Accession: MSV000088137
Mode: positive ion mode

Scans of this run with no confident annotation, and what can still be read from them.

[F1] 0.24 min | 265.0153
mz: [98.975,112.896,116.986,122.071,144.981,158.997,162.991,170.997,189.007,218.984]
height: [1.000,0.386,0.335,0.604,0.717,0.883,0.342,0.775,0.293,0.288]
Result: Reads as calcium adduct ion (CaC12H10O3Na+).

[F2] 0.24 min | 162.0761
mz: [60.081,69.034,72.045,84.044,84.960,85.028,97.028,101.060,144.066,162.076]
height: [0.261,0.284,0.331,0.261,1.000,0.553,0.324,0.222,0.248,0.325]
assignment: ["C3H10N+ (loss of C3H2O4)","C4H5O+ (loss of C2H7NO3)","C3H6NO+ (loss of C3H6O3)","C4H6NO+ (loss of C2H6O3)",null,"C4H5O2+ (loss of C2H7NO2)","C5H5O2+ (loss of CH7NO2)","C5H9O2+ (loss of CH3NO2)","C6H10NO3+ (loss of H2O)","C6H12NO4+ (precursor)"]
Result: Ion formula C6H12NO4+; adduct and structure open.

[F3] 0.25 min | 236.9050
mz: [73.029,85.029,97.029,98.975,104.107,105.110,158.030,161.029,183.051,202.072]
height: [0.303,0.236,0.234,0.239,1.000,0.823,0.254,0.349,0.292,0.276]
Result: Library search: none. No confident formula.

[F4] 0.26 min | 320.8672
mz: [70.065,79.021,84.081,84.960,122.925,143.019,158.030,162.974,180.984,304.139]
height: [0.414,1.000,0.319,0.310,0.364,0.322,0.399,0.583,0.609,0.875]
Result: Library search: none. No confident formula. Low-mass fragments fit 84.081 C5H10N+, 70.065 C4H8N+. Possible markers: 84.081 (lysine or pipecolate immonium), 70.065 (proline immonium).

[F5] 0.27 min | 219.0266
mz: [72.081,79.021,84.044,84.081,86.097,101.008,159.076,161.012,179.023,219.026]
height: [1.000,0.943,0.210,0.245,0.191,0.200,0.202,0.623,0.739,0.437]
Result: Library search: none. No confident formula. Low-mass fragments fit 84.044 C4H6NO+. Possible markers: 84.044 (glutamate or glutamine fragment).

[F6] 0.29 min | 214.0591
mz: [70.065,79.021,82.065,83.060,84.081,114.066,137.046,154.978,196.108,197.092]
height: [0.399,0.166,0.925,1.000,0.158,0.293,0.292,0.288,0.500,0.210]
assignment: ["C4H8N+ (loss of C2H5KN2O3)",null,"C5H8N+ (loss of CH5KN2O3)","C4H7N2+ (loss of C2H6KNO3)","C5H10N+ (loss of CH3KN2O3)","C4H8N3O+ (loss of C2H5KO2)",null,null,null,null]
Result: Tentative composition C6H13KN3O3+. This scan alone may not settle the call.
Ranked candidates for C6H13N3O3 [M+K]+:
  0.17 Citrulline, NC(=O)NCCCC(N)C(=O)O
  0.83 other

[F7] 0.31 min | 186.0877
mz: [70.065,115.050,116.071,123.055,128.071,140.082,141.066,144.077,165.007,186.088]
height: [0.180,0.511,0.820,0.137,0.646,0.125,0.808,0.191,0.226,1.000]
assignment: ["C4H8N+ (loss of C3H4N2O3)","C4H7N2O2+ (loss of C3H5NO)","C5H10NO2+ (loss of C2H2N2O)","C6H7N2O+ (loss of CH5NO2)","C6H10NO2+ (loss of CH2N2O)","C6H10N3O+ (loss of CH2O2)","C6H9N2O2+ (loss of CH3NO)","C5H10N3O2+ (loss of C2H2O)",null,"C7H12N3O3+ (precursor)"]
Result: Tentative composition C7H12N3O3+.
Ranked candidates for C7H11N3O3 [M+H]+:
  0.11 N=C(N)C(=O)N1CCCC1C(=O)O (in silico)
  0.89 other

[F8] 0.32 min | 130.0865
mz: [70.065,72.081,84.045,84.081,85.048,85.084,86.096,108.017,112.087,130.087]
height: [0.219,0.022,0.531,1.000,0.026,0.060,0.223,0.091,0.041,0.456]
assignment: ["C4H8N+ (loss of C2H4O2)",null,"C4H6NO+ (loss of C2H6O)","C5H10N+ (loss of CH2O2)",null,null,"C5H12N+ (loss of CO2)",null,null,"C6H12NO2+ (precursor)"]
Result: [M+H]+ of C6H11NO2; best candidate, uncertain: Pipecolic acid, O=C(O)C1CCCCN1. Likely class: Carboxylic acids and derivatives.
Ranked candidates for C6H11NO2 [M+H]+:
  0.68 Pipecolic acid, O=C(O)C1CCCCN1
  0.32 other

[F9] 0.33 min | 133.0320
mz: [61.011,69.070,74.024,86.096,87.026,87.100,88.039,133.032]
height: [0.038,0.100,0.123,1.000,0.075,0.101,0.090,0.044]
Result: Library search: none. No confident formula. Low-mass fragments fit 69.070 C5H9+.

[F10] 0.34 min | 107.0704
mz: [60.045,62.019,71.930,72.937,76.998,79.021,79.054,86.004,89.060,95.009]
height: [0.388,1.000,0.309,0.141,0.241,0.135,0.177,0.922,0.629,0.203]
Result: Ion formula C4H11O3+; adduct and structure open. This scan alone may not settle the call. Some main peaks are unassigned, so the spectrum may be mixed.

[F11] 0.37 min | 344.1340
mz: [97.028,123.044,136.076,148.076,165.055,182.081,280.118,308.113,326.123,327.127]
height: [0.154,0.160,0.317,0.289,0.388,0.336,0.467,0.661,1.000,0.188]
assignment: ["C5H5O2+","C7H7O2+","C8H10NO+","C9H10NO+ (loss of C6H12O7)","C9H9O3+ (loss of C6H13NO5)","C9H12NO3+ (loss of C6H10O5)","C14H18NO5+ (loss of CH2O2 + H2O)","C15H18NO6+ (loss of 2 H2O)","C15H20NO7+ (loss of H2O)",null]
Result: Likely N-Fructosyl tyrosine, O=C(O)C(Cc1ccc(O)cc1)NCC1(O)OC(CO)C(O)C1O or a close isomer (C15H21NO8, [M+H]+). Likely class: Carboxylic acids and derivatives.
Ranked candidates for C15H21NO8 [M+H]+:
  0.18 N-(1-deoxy-fructopyranos-1-yl)-tyrosine betaine, O=C(O)C(Cc1ccc(O)cc1)NCC1(O)OCC(O)C(O)C1O
  0.17 N-Fructosyl tyrosine, O=C(O)C(Cc1ccc(O)cc1)NCC1(O)OC(CO)C(O)C1O
  0.03 O=C(O)C(Cc1ccc(O)cc1)NCC(=O)C(O)C(O)C(O)CO
  0.62 other

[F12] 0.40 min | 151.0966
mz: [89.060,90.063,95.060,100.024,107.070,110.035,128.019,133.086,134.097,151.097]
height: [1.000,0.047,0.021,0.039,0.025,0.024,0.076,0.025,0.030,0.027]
assignment: ["C4H9O2+ (piece *CCOCCO)",null,null,null,null,null,null,null,null,"C6H15O4+ (precursor)"]
Result: Likely Triethylene glycol, OCCOCCOCCO (C6H14O4, [M+H]+). Likely class: Organooxygen compounds.
Ranked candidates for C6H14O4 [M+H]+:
  0.76 Triethylene glycol, OCCOCCOCCO
  0.24 other

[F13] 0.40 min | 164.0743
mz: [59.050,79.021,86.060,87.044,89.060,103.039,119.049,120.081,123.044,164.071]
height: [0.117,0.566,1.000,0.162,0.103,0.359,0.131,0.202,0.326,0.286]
assignment: ["C3H7O+ (loss of C3H7NOS)","C2H7OS+ (loss of C4H7NO)","C4H8NO+ (loss of C2H6OS)","C4H7O2+ (loss of C2H7NS)","C4H9O2+ (loss of C2H5NS)",null,null,null,null,null]
Result: Tentative composition C6H14NO2S+. This ion alone may not settle the call.

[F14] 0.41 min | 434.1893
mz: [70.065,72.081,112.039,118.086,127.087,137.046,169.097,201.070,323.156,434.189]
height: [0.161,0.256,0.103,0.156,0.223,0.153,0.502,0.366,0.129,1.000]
assignment: ["C4H8N+","C4H10N+","C5H6NO2+","C5H12NO2+","C6H11N2O+",null,"C8H13N2O2+",null,"C12H27N4O2S2+ (loss of C5H5NO2)","C17H32N5O4S2+ (precursor)"]
Result: Ion C17H32N5O4S2+, likely [M+H]+ of C17H31N5O4S2; structure open. This scan alone may not settle the call.

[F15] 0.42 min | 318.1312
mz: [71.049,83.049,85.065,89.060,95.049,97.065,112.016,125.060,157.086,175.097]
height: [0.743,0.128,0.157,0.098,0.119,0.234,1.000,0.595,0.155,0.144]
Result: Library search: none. Candidate ion formulas, none certain: C15H21NNaO5+ 0.13; C10H25NO8P+ 0.10. Low-mass fragments fit 157.086 C8H13O3+, 125.060 C7H9O2+, 97.065 C6H9O+, 95.049 C6H7O+, 89.060 C4H9O2+, 85.065 C5H9O+, 83.049 C5H7O+, 71.049 C4H7O+.

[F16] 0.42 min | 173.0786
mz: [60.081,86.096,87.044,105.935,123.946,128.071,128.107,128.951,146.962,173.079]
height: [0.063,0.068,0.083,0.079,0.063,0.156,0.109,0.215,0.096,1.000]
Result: Reads as inorganic or metal-containing ion. This scan alone may not settle the call.

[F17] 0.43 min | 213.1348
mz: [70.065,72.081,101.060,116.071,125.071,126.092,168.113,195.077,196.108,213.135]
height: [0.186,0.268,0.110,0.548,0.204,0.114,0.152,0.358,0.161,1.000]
assignment: ["C4H8N+ (loss of C5H9N3O2)","C4H10N+ (loss of C5H7N3O2)","C5H9O2+ (loss of C4H8N4)","C5H10NO2+ (loss of C4H7N3)","C6H9N2O+ (loss of C3H8N2O)","C7H12NO+ (loss of C2H5N3O)","C8H14N3O+ (loss of CH3NO)",null,"C9H14N3O2+ (loss of NH3)","C9H17N4O2+ (precursor)"]
Result: Ion C9H17N4O2+, likely [M+H]+ of C9H16N4O2; structure open.

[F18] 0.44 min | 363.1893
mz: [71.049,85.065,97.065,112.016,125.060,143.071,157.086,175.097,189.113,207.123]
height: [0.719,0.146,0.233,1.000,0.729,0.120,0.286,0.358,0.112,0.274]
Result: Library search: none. No confident formula. Low-mass fragments fit 157.086 C8H13O3+, 143.071 C7H11O3+, 125.060 C7H9O2+, 97.065 C6H9O+, 85.065 C5H9O+, 71.049 C4H7O+.

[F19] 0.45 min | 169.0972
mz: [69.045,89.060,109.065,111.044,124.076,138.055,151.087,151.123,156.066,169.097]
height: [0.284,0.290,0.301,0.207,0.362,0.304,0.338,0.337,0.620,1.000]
assignment: ["C3H5N2+ (loss of C5H8O2)",null,"C7H9O+ (loss of CH4N2O)","C6H7O2+ (loss of C2H6N2)","C7H10NO+ (loss of CH3NO)","C7H8NO2+ (loss of CH5N)","C8H11N2O+ (loss of H2O)",null,null,"C8H13N2O2+ (precursor)"]
Result: Ion C8H13N2O2+, likely [M+H]+ of C8H12N2O2; structure open.

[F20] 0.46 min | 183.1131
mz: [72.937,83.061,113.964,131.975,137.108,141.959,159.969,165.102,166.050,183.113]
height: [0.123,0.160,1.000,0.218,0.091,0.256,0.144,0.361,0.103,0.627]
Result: Tentative composition C9H15N2O2+. This ion alone may not settle the call. Some main peaks are unassigned, so the spectrum may be mixed.

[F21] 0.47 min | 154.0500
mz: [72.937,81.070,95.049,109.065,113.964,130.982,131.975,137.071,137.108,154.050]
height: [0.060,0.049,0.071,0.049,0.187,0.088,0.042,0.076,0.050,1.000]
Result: Ion C7H8NO3+, likely [M+H]+ of C7H7NO3; structure open.

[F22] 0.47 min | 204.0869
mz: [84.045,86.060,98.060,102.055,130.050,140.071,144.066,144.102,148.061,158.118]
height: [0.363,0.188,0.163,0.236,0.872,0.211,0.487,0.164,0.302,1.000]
assignment: ["C4H6NO+ (loss of C4H8O4)","C4H8NO+ (loss of C4H6O4)","C5H8NO+ (loss of C3H6O4)","C4H8NO2+ (loss of C4H6O3)","C5H8NO3+ (loss of C3H6O2)","C7H10NO2+ (loss of CH2O2 + H2O)","C6H10NO3+ (loss of C2H4O2)",null,"C5H10NO4+ (loss of C3H4O)",null]
Result: Ion formula C8H14NO5+; adduct and structure open. Likely class: Carboxylic acids and derivatives.

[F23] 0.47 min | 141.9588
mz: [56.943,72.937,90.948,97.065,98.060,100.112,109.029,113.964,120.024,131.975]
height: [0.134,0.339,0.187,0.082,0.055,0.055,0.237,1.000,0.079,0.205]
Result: Reads as inorganic or metal-containing ion.

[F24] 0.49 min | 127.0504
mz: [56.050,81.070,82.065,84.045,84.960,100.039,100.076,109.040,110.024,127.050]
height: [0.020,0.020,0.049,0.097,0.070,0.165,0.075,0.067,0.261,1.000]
assignment: ["C3H6N+ (loss of C2HNO2)",null,null,"C4H6NO+ (loss of HNCO)",null,"C4H6NO2+ (loss of HCN)",null,"C5H5N2O+ (loss of H2O)","C5H4NO2+ (loss of NH3)","C5H7N2O2+ (precursor)"]
Result: Likely Thymine, Cc1cnc(O)nc1O (C5H6N2O2, [M+H]+). Likely class: Diazines.
Ranked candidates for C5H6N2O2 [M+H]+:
  0.84 Thymine, Cc1cnc(O)nc1O
  0.16 other

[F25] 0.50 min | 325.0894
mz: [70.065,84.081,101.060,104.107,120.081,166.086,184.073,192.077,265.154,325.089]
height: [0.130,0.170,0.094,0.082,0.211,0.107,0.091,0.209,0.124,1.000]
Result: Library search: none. No confident formula. Low-mass fragments fit 120.081 C8H10N+, 104.107 C5H14NO+, 101.060 C5H9O2+, 84.081 C5H10N+, 70.065 C4H8N+. Possible markers: 120.081 (phenylalanine immonium), 104.107 (choline), 84.081 (lysine or pipecolate immonium).

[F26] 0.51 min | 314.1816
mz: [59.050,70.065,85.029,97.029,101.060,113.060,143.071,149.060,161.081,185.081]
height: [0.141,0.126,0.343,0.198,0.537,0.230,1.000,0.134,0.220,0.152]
assignment: ["C3H7O+",null,"C4H5O2+","C5H5O2+","C5H9O2+","C6H9O2+","C7H11O3+ (loss of C5H17NO5)","C9H9O2+ (loss of C3H19NO6)","C7H13O4+ (loss of C5H15NO4)","C9H13O4+ (loss of C3H15NO4)"]
Result: Ion C12H28NO8+, likely [M+NH4]+ of C12H24O8; structure open.

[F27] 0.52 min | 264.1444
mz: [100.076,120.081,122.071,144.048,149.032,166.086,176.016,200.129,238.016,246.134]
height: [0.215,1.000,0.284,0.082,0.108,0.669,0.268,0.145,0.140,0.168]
assignment: ["C5H10NO+ (loss of C6H12O5)","C8H10N+ (loss of C3H12O6)",null,null,null,"C9H12NO2+ (loss of C2H10O4)",null,"C10H18NO3+ (loss of CH2O2 + H2O)",null,"C11H20NO5+ (loss of H2O)"]
Result: Ion C11H22NO6+, likely [M+H]+ of C11H21NO6; structure open. Likely class: Carboxylic acids and derivatives.

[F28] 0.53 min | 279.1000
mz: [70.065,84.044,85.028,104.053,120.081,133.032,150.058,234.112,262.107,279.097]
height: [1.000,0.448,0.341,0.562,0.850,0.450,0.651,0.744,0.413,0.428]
assignment: ["C4H8N+","C4H6NO+ (loss of C6H13NO4S)","C4H5O2+ (loss of C6H14N2O3S)","C4H10NS+ (loss of C6H9NO5)","C8H10N+ (loss of C2H9NO5S)","C5H9O2S+ (loss of C5H10N2O3)","C5H12NO2S+ (loss of C5H7NO3)",null,null,null]
Result: Likely gamma-Glutamylmethionine, CSCCC(NC(=O)CCC(N)C(=O)O)C(=O)O or a close isomer (C10H18N2O5S, [M+H]+). Likely class: Carboxylic acids and derivatives.
Ranked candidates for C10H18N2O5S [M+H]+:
  0.26 gamma-Glutamylmethionine, CSCCC(NC(=O)CCC(N)C(=O)O)C(=O)O
  0.74 other

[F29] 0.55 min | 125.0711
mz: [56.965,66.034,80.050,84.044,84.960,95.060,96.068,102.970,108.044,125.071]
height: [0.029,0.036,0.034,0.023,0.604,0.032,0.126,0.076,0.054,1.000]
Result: Ion C6H9N2O+, likely [M+H]+ of C6H8N2O; structure open.

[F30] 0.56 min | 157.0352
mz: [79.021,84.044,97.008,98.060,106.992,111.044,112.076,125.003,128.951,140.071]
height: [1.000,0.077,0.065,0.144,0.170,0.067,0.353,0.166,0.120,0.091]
assignment: ["C2H7OS+ (loss of C2H6OS)",null,null,null,null,null,null,null,null,null]
Result: Tentative composition C4H13O2S2+.

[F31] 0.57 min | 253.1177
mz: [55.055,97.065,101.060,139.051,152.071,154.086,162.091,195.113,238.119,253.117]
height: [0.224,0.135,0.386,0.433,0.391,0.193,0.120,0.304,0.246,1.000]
assignment: ["C4H7+ (loss of C8H10N2O4)","C6H9O+ (loss of C6H8N2O3)","C5H9O2+ (loss of C7H8N2O2)","C6H7N2O2+ (loss of C6H10O2)","C8H10NO2+ (loss of C4H7NO2)","C8H12NO2+ (loss of C4H5NO2)","C10H12NO+ (loss of C2H5NO3)","C10H15N2O2+ (loss of C2H2O2)",null,"C12H17N2O4+ (precursor)"]
Result: Ion C12H17N2O4+, likely [M+H]+ of C12H16N2O4; structure open.

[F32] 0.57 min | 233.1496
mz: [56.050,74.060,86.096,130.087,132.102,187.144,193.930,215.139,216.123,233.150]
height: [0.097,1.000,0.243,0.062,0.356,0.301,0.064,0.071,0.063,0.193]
assignment: ["C3H6N+ (loss of C7H15NO4)","C3H8NO+ (loss of C7H13NO3)","C5H12N+ (loss of C5H9NO4)","C6H12NO2+ (loss of C4H9NO2)","C6H14NO2+ (loss of C4H7NO2)","C9H19N2O2+ (loss of CH2O2)",null,"C10H19N2O3+ (loss of H2O)","C10H18NO4+ (loss of NH3)","C10H21N2O4+ (precursor)"]
Result: Ion C10H21N2O4+, likely [M+H]+ of C10H20N2O4; structure open. Likely class: Carboxylic acids and derivatives.
Ranked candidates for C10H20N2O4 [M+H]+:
  0.30 Threonylleucine, CC(C)CC(NC(=O)C(N)C(C)O)C(=O)O
  0.10 Thr-Ile, CCC(C)C(NC(=O)C(N)C(C)O)C(=O)O
  0.60 other

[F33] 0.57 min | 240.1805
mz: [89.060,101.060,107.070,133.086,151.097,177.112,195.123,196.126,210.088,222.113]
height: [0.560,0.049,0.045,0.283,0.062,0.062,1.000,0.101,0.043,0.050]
assignment: ["C4H9O2+ (loss of C6H17NO3)","C5H9O2+ (loss of C5H17NO3)","C4H11O3+ (piece *OCCOCCO)",null,"C6H15O4+ (piece *OCCOCCOCCO)","C8H17O4+ (loss of C2H9NO)","C8H19O5+ (loss of C2H7N)",null,null,null]
Result: Likely 3,6,9,12-Tetraoxatetradecan-1-ol, CCOCCOCCOCCOCCO (C10H22O5, [M+NH4]+). Likely class: Organooxygen compounds.
Ranked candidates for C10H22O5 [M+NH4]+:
  0.71 3,6,9,12-Tetraoxatetradecan-1-ol, CCOCCOCCOCCOCCO
  0.29 other

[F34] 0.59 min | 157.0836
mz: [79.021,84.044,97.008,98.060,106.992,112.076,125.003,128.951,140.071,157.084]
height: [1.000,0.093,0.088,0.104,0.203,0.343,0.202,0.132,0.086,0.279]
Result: Tentative composition C6H14NaO3+. This scan alone may not settle the call. Some main peaks are unassigned, so the spectrum may be mixed.
